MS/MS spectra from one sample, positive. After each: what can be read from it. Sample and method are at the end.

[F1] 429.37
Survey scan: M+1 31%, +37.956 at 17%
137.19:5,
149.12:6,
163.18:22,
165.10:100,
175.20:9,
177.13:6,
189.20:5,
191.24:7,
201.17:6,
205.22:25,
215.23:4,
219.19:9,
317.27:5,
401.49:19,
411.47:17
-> Tentative composition C29H49O2+. The call may need more than this one scan. Elutes at 52.9 min. Energy setting: 35.

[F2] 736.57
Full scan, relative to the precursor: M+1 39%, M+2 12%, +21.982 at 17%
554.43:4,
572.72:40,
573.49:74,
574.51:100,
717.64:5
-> Tentative composition C43H78NO8+. The call may need more than this one scan. Elutes at 52.8 min. Energy setting: 35.

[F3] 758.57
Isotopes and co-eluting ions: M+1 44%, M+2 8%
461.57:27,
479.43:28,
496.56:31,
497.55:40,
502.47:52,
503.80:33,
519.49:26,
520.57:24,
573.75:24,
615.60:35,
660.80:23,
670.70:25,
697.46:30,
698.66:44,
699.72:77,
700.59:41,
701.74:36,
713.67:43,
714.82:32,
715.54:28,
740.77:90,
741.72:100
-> Tentative composition C42H81NO8P+. The call may need more than this one scan. Elutes at 52.1 min. Energy setting: 35.

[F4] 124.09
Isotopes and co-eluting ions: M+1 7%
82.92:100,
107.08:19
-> Tentative composition C6H10N3+. The call may need more than this one scan. Elutes at 52.3 min. Energy setting: 35.

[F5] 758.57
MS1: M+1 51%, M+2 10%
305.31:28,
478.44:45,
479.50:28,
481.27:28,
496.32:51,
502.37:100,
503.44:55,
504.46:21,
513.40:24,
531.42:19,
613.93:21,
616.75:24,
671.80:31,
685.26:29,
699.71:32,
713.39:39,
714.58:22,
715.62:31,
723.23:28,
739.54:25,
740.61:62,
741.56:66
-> Tentative composition C42H81NO8P+. The call may need more than this one scan. Elutes at 52.2 min. Energy setting: 35.

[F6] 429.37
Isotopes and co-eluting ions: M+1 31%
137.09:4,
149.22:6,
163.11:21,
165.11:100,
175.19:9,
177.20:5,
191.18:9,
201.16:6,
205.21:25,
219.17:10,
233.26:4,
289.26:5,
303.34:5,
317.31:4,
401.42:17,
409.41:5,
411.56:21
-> Tentative composition C29H49O2+. The call may need more than this one scan. Elutes at 53.3 min. Energy setting: 35.

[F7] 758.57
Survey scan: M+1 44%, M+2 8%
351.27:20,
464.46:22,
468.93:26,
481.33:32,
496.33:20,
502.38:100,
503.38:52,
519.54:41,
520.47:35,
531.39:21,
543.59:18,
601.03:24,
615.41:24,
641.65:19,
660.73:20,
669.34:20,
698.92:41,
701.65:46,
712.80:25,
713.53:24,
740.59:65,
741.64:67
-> Tentative composition C42H81NO8P+. The call may need more than this one scan. Elutes at 52.1 min. Energy setting: 35.

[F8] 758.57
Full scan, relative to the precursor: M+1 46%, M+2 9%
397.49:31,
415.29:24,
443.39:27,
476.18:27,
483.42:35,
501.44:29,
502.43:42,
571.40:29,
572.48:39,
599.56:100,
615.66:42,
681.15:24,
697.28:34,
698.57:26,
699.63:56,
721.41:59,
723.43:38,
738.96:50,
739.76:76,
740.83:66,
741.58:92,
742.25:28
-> Tentative composition C42H81NO8P+. The call may need more than this one scan. Elutes at 52.2 min. Energy setting: 35.

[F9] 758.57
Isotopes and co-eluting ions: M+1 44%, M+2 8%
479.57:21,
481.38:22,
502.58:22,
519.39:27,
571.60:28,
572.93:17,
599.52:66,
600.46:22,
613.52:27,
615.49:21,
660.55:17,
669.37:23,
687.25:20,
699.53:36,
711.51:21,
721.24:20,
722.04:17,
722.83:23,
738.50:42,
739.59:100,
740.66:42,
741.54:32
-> Tentative composition C42H81NO8P+. The call may need more than this one scan. Elutes at 52.1 min. Energy setting: 35.

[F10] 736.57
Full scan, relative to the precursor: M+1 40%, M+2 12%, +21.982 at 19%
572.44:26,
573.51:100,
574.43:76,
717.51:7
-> Tentative composition C43H78NO8+. The call may need more than this one scan. Elutes at 52.7 min. Energy setting: 35.

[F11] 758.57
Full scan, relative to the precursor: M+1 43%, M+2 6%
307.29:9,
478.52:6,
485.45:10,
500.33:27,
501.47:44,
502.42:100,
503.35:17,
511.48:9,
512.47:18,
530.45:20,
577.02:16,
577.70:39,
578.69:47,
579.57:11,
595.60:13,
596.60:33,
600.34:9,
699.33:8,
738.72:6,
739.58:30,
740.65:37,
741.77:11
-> Tentative composition C42H81NO8P+. The call may need more than this one scan. Elutes at 52.5 min. Energy setting: 35.

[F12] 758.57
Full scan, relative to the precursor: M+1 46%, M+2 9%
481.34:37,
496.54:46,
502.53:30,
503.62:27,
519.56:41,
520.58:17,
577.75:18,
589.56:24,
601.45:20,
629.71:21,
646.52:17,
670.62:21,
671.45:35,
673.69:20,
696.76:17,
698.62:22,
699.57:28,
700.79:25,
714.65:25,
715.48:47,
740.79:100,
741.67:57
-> Tentative composition C42H81NO8P+. The call may need more than this one scan. Elutes at 52.3 min. Energy setting: 35.

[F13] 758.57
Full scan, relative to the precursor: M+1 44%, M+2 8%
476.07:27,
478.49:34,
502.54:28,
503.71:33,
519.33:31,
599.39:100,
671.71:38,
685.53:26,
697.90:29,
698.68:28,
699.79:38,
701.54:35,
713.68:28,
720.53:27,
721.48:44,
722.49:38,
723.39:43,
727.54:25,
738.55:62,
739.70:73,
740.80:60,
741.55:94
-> Tentative composition C42H81NO8P+. The call may need more than this one scan. Elutes at 52.2 min. Energy setting: 35.

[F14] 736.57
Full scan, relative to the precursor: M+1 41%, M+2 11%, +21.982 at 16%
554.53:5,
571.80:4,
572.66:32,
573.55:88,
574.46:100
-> Tentative composition C43H78NO8+. The call may need more than this one scan. Elutes at 52.9 min. Energy setting: 35.

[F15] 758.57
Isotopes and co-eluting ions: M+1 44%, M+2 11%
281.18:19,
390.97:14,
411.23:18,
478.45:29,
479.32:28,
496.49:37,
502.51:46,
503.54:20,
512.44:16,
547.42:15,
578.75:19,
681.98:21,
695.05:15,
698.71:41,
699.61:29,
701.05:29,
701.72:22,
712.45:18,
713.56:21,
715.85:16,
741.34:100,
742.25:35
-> Tentative composition C42H81NO8P+. The call may need more than this one scan. Elutes at 52.3 min. Energy setting: 35.

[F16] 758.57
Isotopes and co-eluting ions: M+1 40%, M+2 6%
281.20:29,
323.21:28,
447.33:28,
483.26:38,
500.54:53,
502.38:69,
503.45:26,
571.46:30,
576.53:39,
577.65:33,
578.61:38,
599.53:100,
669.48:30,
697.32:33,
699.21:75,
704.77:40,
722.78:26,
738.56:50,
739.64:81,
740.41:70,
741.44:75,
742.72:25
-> Tentative composition C42H81NO8P+. The call may need more than this one scan. Elutes at 52.4 min. Energy setting: 35.

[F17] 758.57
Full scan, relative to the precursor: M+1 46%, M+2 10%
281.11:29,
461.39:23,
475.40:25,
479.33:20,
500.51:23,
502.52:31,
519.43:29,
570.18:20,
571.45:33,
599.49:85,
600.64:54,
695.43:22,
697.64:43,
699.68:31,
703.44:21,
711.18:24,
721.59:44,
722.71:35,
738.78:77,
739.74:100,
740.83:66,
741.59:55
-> Tentative composition C42H81NO8P+. The call may need more than this one scan. Elutes at 52.3 min. Energy setting: 35.

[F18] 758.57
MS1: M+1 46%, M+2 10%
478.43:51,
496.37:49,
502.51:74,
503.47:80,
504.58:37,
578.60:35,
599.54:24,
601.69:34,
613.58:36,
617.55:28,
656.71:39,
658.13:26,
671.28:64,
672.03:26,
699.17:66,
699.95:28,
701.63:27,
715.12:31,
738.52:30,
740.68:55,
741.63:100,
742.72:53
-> Tentative composition C42H81NO8P+. The call may need more than this one scan. Elutes at 52.3 min. Energy setting: 35.

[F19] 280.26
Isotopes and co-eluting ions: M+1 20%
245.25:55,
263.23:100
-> Tentative composition C18H34NO+. The call may need more than this one scan. Elutes at 52.1 min. Energy setting: 35.

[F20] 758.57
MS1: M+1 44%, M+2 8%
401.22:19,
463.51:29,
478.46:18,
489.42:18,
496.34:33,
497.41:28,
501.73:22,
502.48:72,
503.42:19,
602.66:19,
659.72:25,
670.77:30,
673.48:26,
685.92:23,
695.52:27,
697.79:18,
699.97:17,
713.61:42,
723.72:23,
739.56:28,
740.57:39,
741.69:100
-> Tentative composition C42H81NO8P+. The call may need more than this one scan. Elutes at 52.2 min. Energy setting: 35.

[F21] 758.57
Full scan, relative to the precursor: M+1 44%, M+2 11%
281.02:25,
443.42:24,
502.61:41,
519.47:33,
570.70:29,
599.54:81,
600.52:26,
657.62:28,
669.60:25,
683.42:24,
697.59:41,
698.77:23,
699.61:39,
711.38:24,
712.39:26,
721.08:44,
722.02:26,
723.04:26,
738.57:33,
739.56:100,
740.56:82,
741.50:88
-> Tentative composition C42H81NO8P+. The call may need more than this one scan. Elutes at 52.3 min. Energy setting: 35.

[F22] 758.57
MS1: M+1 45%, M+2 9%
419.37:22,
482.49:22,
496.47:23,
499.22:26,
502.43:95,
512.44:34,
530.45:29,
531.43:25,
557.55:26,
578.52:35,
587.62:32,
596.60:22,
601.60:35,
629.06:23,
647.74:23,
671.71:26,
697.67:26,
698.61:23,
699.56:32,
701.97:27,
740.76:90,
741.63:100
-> Tentative composition C42H81NO8P+. The call may need more than this one scan. Elutes at 52.4 min. Energy setting: 35.

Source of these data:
Listed for the study as a whole: Medicago truncatula, blank sample
MS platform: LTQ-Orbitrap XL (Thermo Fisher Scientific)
This injection: tissue: shoot; organism: Medicago truncatula; cultivar: Jemalong A17; treatment: 18O-labeled
Title: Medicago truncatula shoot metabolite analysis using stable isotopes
